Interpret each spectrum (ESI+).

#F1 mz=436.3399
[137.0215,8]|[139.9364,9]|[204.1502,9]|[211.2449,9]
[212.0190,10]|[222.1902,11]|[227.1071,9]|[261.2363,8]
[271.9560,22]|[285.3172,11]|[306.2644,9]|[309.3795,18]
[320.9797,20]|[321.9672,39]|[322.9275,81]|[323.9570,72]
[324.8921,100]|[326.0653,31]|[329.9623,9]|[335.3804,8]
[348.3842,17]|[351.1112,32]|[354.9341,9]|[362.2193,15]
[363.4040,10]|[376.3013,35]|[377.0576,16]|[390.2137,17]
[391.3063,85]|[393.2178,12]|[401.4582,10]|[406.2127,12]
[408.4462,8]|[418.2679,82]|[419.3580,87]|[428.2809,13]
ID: Best ion formula, uncertain: C26H46NO4+. Some main peaks are unassigned, so the spectrum may be mixed. Retention 5179 s.

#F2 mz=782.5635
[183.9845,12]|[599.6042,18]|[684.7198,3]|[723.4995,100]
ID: Best ion formula, uncertain: C42H82NNaO8P+. Retention 5163 s.

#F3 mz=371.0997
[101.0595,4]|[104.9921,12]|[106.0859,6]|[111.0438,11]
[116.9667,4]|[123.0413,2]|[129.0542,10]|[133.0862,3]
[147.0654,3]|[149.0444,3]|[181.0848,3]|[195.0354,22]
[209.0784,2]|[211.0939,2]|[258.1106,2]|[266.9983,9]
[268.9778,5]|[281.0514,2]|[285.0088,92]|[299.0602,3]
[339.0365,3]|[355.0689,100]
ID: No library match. Formula: undetermined. Low-mass fragments fit 129.0542 C6H9O3+, 111.0438 C6H7O2+, 106.0859 C4H12NO2+. Retention 5184 s.

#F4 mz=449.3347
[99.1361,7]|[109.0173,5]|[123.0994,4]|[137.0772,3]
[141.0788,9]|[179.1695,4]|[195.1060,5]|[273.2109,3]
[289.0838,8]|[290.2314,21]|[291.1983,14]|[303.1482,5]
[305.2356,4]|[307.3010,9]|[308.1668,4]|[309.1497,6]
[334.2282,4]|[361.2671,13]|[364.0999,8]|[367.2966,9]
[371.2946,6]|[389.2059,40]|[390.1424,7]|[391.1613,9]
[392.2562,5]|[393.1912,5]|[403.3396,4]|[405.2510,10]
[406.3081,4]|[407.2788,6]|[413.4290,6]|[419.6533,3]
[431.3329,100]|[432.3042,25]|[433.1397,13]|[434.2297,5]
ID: Best ion formula, uncertain: C26H45N2O4+. Retention 5166 s.

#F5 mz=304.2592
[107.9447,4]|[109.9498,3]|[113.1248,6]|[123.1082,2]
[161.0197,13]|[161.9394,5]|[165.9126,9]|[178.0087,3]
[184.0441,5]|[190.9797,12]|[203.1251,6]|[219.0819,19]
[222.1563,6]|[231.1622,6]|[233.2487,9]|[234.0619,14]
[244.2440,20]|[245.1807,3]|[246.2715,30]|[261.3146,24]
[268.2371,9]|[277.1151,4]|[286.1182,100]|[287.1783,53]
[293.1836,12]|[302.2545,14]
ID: The ion is C18H35NNaO+. This ion alone may not settle the call. Some main peaks are unassigned, so the spectrum may be mixed. Retention 5186 s.

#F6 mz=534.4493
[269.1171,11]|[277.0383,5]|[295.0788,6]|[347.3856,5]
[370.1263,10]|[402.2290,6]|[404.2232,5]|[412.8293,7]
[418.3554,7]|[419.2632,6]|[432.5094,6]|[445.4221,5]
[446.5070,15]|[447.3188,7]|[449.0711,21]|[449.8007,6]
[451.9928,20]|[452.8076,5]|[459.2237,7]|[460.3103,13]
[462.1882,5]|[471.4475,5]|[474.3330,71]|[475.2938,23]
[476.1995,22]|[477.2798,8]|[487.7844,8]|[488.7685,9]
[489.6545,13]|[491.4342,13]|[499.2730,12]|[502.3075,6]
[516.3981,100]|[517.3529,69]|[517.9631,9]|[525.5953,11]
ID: Best ion formula, uncertain: C33H60NO4+. Some main peaks are unassigned, so the spectrum may be mixed. Retention 5167 s.

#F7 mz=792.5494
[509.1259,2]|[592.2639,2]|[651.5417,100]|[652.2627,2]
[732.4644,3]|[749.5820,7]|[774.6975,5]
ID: Best ion formula, uncertain: C45H79NO8P+. Retention 5195 s.

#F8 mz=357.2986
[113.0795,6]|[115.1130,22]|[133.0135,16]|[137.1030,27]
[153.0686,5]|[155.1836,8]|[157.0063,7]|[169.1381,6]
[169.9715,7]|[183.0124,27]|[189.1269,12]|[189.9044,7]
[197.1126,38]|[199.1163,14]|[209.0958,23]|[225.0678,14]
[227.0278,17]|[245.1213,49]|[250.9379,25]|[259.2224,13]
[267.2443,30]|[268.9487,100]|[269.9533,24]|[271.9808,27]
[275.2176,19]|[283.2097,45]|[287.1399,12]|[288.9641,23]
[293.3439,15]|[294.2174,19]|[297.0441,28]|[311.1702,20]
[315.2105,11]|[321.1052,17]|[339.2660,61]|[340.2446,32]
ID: Best ion formula, uncertain: C21H41O4+. This scan alone may not settle the call. Some main peaks are unassigned, so the spectrum may be mixed. Retention 5193 s.

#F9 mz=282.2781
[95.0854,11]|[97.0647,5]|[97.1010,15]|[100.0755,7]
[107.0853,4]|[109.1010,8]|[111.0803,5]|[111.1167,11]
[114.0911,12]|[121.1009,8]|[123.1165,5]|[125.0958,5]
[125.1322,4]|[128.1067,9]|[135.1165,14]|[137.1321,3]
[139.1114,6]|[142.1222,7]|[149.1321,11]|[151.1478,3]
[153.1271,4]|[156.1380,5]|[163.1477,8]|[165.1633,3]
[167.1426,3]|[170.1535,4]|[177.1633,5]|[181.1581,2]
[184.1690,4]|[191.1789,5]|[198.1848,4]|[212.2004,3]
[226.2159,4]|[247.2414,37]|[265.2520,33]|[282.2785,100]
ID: Tentatively the lipid FA 18:1 amide (C18H35NO, [M+H]+). Confidence 0.53. Retention 5172 s.
Peak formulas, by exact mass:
282.2785 precursor
265.2520 C18H33O+ (NH3 lost)
247.2414 C18H31+ (H2O + NH3 lost)
226.2159 C14H28NO+ (C4H8 lost)
212.2004 C13H26NO+ (C5H10 lost)
198.1848 C12H24NO+ (C6H12 lost)
184.1690 C11H22NO+ (C7H14 lost)
181.1581 C12H21O+
170.1535 C10H20NO+
167.1426 C11H19O+
165.1633 C12H21+
156.1380 C9H18NO+
153.1271 C10H17O+
151.1478 C11H19+
149.1321 C11H17+
142.1222 C8H16NO+
139.1114 C9H15O+
137.1321 C10H17+
135.1165 C10H15+
128.1067 C7H14NO+
125.1322 C9H17+
125.0958 C8H13O+
123.1165 C9H15+
121.1009 C9H13+
114.0911 C6H12NO+
111.1167 C8H15+
111.0803 C7H11O+
109.1010 C8H13+
107.0853 C8H11+
100.0755 C5H10NO+
97.1010 C7H13+
97.0647 C6H9O+
95.0854 C7H11+

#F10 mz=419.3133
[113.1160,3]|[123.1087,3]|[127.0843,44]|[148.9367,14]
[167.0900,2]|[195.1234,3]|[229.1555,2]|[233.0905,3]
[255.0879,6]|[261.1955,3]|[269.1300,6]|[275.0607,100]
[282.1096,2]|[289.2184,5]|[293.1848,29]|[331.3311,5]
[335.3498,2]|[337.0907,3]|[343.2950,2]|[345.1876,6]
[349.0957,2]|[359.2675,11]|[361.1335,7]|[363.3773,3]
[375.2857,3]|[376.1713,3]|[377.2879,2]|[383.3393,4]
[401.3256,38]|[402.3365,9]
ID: Best ion formula, uncertain: C26H43O4+. This scan alone may not settle the call. Some main peaks are unassigned, so the spectrum may be mixed. Retention 5168 s.

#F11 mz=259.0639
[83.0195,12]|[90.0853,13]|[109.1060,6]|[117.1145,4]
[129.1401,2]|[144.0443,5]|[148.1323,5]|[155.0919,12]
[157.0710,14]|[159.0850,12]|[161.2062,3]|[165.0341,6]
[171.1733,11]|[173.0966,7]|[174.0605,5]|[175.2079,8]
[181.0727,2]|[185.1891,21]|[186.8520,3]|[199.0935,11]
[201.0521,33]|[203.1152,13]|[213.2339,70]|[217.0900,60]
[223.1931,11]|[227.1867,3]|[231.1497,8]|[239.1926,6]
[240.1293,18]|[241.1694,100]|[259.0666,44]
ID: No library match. Formula: undetermined. Retention 5182 s.

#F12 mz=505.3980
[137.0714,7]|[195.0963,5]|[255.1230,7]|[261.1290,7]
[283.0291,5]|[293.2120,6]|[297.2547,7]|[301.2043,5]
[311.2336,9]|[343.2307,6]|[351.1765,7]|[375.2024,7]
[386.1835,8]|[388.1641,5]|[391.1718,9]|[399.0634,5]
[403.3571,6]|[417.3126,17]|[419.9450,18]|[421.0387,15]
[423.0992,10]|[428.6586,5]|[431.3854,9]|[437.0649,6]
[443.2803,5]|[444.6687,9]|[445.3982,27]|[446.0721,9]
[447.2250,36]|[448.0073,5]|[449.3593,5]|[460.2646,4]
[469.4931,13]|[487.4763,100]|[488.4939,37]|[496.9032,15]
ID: Best ion formula, uncertain: C30H53N2O4+. This scan alone may not settle the call. Some main peaks are unassigned, so the spectrum may be mixed. Retention 5181 s.

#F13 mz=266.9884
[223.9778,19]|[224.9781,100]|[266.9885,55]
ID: Likely inorganic or metal-containing ion. Confidence 0.80. Retention 5183 s.

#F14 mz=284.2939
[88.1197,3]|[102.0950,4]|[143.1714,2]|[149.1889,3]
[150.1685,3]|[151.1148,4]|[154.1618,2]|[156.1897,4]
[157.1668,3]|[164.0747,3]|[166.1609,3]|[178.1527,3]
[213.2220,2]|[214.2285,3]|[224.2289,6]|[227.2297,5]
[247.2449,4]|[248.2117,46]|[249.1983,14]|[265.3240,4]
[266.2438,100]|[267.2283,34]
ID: Best ion formula, uncertain: C18H38NO+. This scan alone may not settle the call. Retention 5173 s.

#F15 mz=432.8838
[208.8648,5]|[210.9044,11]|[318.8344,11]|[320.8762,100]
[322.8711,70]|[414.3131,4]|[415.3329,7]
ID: Likely inorganic or metal-containing ion. This scan alone may not settle the call. Confidence 0.78. Retention 5176 s.

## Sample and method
Sample origin: Mus musculus
Mass spectrometer: LTQ Orbitrap Velos
Run details: strain: C57BL/6J; extract: MPLEx chloroform/methanol, lipid phase; time: 6 days; treatment: mock (PBS); material: brain cortex; method: LC-MS/MS lipidomics, positive mode, C18 150 mm
Title: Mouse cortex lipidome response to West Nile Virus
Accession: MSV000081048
